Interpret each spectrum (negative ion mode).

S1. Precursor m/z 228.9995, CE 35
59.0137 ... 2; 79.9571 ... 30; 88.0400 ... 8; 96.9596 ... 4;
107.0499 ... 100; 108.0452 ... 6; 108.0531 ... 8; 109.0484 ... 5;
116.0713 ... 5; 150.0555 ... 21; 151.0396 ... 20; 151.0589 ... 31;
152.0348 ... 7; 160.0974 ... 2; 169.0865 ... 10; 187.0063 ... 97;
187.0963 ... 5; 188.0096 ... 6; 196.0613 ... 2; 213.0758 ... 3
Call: Ion formula probably C8H6NO5S-. The selected precursor is its M+1 isotope peak. The spectrum may be mixed. Retention 4.7 min.

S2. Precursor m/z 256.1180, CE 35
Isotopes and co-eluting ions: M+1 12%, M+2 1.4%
52.9252 ... 1; 57.0343 ... 2 [C3H5O-]; 69.0343 ... 45 [C4H5O-]; 72.0452 ... 45 [C3H6NO-];
73.0485 ... 2; 74.0244 ... 29 [C2H4NO2-]; 78.8914 ... 1; 79.0549 ... 3 [C6H7-];
87.0446 ... 3 [C4H7O2-]; 97.0655 ... 3 [C6H9O-]; 98.0606 ... 7 [C5H8NO-]; 102.0057 ... 1;
111.0810 ... 2 [C7H11O-]; 119.0862 ... 5 [C9H11-]; 123.0447 ... 2 [C7H7O2-]; 124.0764 ... 2 [C7H10NO-];
126.0921 ... 2 [C7H12NO-]; 136.0765 ... 2 [C8H10NO-]; 137.0968 ... 6 [C9H13O-]; 176.1076 ... 3 [C11H14NO- (loss of CH4O4)];
177.0549 ... 5 [C10H9O3- (loss of C2H9NO2)]; 195.1019 ... 2; 204.1892 ... 1; 213.1128 ... 2 [C11H17O4- (loss of HNCO)];
217.8537 ... 1; 249.1259 ... 1; 256.1180 ... 100 [precursor]
Call: Tentatively the lipid FA 10:2;O2 amide of glycine (C12H19NO5, [M-H]-). (p = 0.62). Retention 4.7 min.

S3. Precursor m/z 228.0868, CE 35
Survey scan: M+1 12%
74.0245 ... 100 [C2H4NO2-]; 79.9570 ... 28; 80.9650 ... 4; 81.0343 ... 16 [C5H5O-];
96.9597 ... 4; 99.0084 ... 14 [C4H3O3-]; 100.0765 ... 5 [C5H10NO-]; 108.0451 ... 13 [C6H6NO-];
109.0655 ... 28 [C7H9O-]; 123.0812 ... 4 [C8H11O-]; 129.0556 ... 2; 137.0607 ... 2;
138.0641 ... 4; 140.1078 ... 5 [C8H14NO- (loss of C2O4)]; 141.0917 ... 6 [C8H13O2- (loss of C2HNO3)]; 146.0243 ... 6;
148.0399 ... 96 [C8H6NO2- (loss of C2H8O3)]; 149.0432 ... 9; 150.0555 ... 50 [C8H8NO2- (loss of C2H6O3)]; 153.0552 ... 9 [C8H9O3- (loss of C2H5NO2)];
166.0866 ... 9 [C9H12NO2- (loss of CH2O3)]; 171.0662 ... 3; 184.0972 ... 3; 185.0813 ... 2;
210.0763 ... 9 [C10H12NO4- (loss of H2O)]; 211.0606 ... 2; 228.0869 ... 37 [precursor]
Call: Tentatively the lipid FA 8:2;O2 amide of glycine (C10H15NO5, [M-H]-). (p = 0.66). Retention 4.8 min.

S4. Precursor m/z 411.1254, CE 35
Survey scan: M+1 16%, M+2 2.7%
72.0088 ... 3; 74.0245 ... 14 [C2H4NO2- glycinate]; 100.0036 ... 73 [C3H2NO3-]; 100.0399 ... 5 [C4H6NO2-];
118.0506 ... 100 [C4H8NO3- (*NC(C(=O)O)C(C)O)]; 119.0539 ... 4; 144.0297 ... 38 [C5H6NO4- (*C(=O)NC(C(=O)O)C(C)O)]; 160.0260 ... 4
Call: [M-H]- of C15H20N6O8, probably N6-Threonylcarbamoyladenosine, CC(O)C(NC(=O)Nc1ncnc2c1ncn2C1OC(CO)C(O)C1O)C(=O)O. Likely class: Purine nucleosides. (p = 0.86). Retention 4.9 min.
Possible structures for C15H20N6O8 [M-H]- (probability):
N6-Threonylcarbamoyladenosine, CC(O)C(NC(=O)Nc1ncnc2c1ncn2C1OC(CO)C(O)C1O)C(=O)O, p=86%
other, p=14%

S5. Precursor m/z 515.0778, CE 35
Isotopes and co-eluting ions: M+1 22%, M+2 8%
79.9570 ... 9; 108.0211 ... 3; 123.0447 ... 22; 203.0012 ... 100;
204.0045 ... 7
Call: Formula candidates: C20H23N2O10S2- (94% of fragment height). If right, neutral C20H24N2O10S2, [M-H]-. Assuming C20H23N2O10S2-: fragment formulas: 203.0012 C7H7O5S-, 123.0447 C7H7O2-. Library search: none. Retention 5.0 min.

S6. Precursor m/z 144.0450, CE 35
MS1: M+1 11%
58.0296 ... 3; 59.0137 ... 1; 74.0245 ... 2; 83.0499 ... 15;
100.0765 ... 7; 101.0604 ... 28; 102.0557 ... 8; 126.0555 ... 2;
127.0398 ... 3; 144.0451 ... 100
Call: Ion formula probably C9H6NO-. Retention 5.0 min.

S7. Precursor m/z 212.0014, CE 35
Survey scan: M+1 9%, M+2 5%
79.9571 ... 86; 80.9649 ... 74 [HO3S-]; 132.0450 ... 35 [C8H6NO- (loss of SO3)]; 133.0484 ... 2;
212.0015 ... 100 [precursor]
Call: [M-H]- of C8H7NO4S; best candidate, uncertain: Indoxyl sulfate, O=S(=O)(O)Oc1c[nH]c2ccccc12. (p = 0.65). Retention 5.1 min.
Possible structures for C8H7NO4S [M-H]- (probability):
Indoxyl sulfate, O=S(=O)(O)Oc1c[nH]c2ccccc12, p=65%
O=S(=O)(O)Oc1ccc2[nH]ccc2c1 (in silico), p=3%
other, p=32%

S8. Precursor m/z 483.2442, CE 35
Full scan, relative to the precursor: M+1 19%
127.0509 ... 10 [C5H7N2O2-]; 145.0614 ... 100 [C5H9N2O3-]; 146.0647 ... 5; 241.1185 ... 28 [C11H17N2O4-];
242.1218 ... 3
Call: Ion formula probably C22H35N4O8-. Likely class: Carboxylic acids and derivatives. (p = 0.88). Retention 5.4 min.

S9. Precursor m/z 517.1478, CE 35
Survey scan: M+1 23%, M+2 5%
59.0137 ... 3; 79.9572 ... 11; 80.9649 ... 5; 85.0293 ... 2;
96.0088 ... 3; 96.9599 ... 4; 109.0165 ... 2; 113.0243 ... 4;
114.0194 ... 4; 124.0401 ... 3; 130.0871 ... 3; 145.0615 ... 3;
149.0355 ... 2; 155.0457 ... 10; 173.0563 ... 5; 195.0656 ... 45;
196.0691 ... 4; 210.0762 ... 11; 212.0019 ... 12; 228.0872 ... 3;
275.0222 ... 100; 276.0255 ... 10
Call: Formula candidates: C21H29N2O11S- (100% of fragment height). If right, neutral C21H30N2O11S, [M-H]-. Assuming C21H29N2O11S-: peaks explained: 275.0222 C10H11O7S-, 212.0019 C8H6NO4S-, 210.0762 C10H12NO4-, 195.0656 C10H11O4-, 173.0563 C6H9N2O4-, 155.0457 C6H7N2O3-, 114.0194 C4H4NO3-, 96.9599 HO4S-, 80.9649 HO3S-. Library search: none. Retention 5.4 min.

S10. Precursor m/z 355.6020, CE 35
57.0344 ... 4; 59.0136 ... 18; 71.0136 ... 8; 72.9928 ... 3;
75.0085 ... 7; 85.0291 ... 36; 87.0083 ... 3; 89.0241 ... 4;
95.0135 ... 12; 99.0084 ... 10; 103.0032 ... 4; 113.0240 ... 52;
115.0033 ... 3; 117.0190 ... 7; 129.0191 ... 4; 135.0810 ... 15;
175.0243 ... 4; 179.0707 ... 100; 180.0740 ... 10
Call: Low-mass fragments fit 135.0810 C9H11O-, 117.0190 C4H5O4-, 113.0240 C5H5O3-, 99.0084 C4H3O3-, 95.0135 C5H3O2-, 85.0291 C4H5O2-, 75.0085 C2H3O3-, 71.0136 C3H3O2-, 59.0136 C2H3O2-. Often a marker: 113.0240 (hexuronic acid or hexose fragment); isomers are possible. Formula: undetermined. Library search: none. Retention 5.5 min.

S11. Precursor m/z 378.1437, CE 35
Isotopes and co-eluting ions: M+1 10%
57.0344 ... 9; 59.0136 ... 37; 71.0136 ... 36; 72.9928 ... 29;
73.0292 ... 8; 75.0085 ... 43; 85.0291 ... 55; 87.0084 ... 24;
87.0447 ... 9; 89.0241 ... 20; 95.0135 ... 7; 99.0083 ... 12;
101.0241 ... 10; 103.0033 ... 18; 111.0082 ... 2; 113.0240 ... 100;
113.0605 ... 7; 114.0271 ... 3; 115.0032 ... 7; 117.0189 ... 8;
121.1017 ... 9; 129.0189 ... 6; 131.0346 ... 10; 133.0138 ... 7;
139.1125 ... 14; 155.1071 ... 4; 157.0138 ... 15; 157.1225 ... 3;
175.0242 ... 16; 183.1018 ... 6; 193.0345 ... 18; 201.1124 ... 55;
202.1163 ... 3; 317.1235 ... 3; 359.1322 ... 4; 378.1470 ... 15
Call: Low-mass fragments fit 157.0138 C6H5O5-, 139.1125 C9H15O-, 131.0346 C5H7O4-, 129.0189 C5H5O4-, 121.1017 C9H13-, 117.0189 C4H5O4-, 115.0032 C4H3O4-, 113.0605 C6H9O2-, 113.0240 C5H5O3-, 103.0033 C3H3O4-, 101.0241 C4H5O3-, 99.0083 C4H3O3-, 95.0135 C5H3O2-, 89.0241 C3H5O3-, 87.0447 C4H7O2-, 87.0084 C3H3O3-, 85.0291 C4H5O2-, 75.0085 C2H3O3-, 73.0292 C3H5O2-, 72.9928 C2HO3-, 71.0136 C3H3O2-, 59.0136 C2H3O2-, 57.0344 C3H5O-. Often a marker: 113.0240 (hexuronic acid or hexose fragment), 89.0241 (lactate); isomers are possible. Formula candidates: C12H30NO8P2- (100% of fragment height). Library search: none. Retention 5.7 min.

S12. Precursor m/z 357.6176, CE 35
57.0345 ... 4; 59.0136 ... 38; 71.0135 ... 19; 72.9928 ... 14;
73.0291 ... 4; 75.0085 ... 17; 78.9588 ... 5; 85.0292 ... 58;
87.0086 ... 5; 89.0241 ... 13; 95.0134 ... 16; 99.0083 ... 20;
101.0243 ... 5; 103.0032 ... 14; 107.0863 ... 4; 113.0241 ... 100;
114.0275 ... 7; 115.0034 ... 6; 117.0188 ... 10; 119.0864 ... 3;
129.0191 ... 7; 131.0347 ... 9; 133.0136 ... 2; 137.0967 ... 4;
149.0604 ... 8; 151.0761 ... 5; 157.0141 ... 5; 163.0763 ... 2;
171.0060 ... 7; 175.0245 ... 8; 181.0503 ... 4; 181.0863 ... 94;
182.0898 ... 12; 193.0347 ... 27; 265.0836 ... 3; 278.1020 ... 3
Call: Low-mass fragments fit 151.0761 C9H11O2-, 131.0347 C5H7O4-, 129.0191 C5H5O4-, 117.0188 C4H5O4-, 115.0034 C4H3O4-, 113.0241 C5H5O3-, 103.0032 C3H3O4-, 101.0243 C4H5O3-, 99.0083 C4H3O3-, 95.0134 C5H3O2-, 89.0241 C3H5O3-, 87.0086 C3H3O3-, 85.0292 C4H5O2-, 75.0085 C2H3O3-, 72.9928 C2HO3-, 71.0135 C3H3O2-, 59.0136 C2H3O2-. Often a marker: 113.0241 (hexuronic acid or hexose fragment); isomers are possible. Formula: undetermined. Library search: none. Retention 5.7 min.

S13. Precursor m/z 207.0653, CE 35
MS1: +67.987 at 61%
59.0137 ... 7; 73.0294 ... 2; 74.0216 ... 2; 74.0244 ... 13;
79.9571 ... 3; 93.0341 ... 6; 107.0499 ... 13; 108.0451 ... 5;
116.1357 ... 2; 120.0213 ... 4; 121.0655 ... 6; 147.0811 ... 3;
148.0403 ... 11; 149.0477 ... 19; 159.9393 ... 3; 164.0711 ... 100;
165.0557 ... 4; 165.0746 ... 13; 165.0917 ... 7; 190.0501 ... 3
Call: Ion formula probably C11H11O4-. Some main peaks are unassigned, so the spectrum may be mixed. Retention 5.9 min.

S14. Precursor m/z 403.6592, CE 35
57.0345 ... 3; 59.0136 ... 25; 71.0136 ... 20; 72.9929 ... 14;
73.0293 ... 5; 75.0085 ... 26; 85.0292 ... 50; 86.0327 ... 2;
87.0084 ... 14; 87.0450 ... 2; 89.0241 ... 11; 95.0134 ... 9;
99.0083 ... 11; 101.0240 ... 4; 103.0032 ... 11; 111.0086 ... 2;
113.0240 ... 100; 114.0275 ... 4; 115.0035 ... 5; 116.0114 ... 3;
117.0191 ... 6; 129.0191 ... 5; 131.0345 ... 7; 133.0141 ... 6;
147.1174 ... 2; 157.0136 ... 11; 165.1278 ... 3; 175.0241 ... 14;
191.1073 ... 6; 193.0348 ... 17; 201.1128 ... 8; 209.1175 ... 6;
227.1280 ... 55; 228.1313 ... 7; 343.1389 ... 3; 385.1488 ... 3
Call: Low-mass fragments fit 157.0136 C6H5O5-, 131.0345 C5H7O4-, 117.0191 C4H5O4-, 115.0035 C4H3O4-, 113.0240 C5H5O3-, 103.0032 C3H3O4-, 99.0083 C4H3O3-, 95.0134 C5H3O2-, 89.0241 C3H5O3-, 87.0084 C3H3O3-, 85.0292 C4H5O2-, 75.0085 C2H3O3-, 73.0293 C3H5O2-, 72.9929 C2HO3-, 71.0136 C3H3O2-, 59.0136 C2H3O2-. Often a marker: 113.0240 (hexuronic acid or hexose fragment); isomers are possible. Formula: undetermined. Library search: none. Retention 5.9 min.

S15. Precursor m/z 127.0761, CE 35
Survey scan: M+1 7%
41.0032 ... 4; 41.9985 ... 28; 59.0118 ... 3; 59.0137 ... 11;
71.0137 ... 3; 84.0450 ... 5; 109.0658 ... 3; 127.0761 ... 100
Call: The ion is C7H11O2-. Retention 6.0 min.

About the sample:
Mass spectrometer: Thermo Orbitrap Exploris 480
Run type: pooled QC
This injection: material: Urine; chromatography: Reversed phase; ACQUITY UPLC HSS C18 (100 x 2.1mm,1.8um); sample source: Solvent Mixture
Study: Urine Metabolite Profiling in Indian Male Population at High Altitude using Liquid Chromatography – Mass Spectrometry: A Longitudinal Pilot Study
